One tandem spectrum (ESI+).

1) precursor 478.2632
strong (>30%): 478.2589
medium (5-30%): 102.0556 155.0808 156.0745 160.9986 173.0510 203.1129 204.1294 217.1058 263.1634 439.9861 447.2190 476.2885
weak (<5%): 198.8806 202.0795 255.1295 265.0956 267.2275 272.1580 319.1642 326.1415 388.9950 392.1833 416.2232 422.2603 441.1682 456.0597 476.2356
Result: Losses from the precursor: CH5N to 447.2190. Low-mass fragments fit 102.0556 C4H8NO2+. No confident formula. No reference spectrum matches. tR 156 s.

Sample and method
Organism: Homo sapiens
MS platform: maXis
Preparation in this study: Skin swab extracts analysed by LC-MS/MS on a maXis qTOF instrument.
Material: skin swab extract
Study: skin swabs
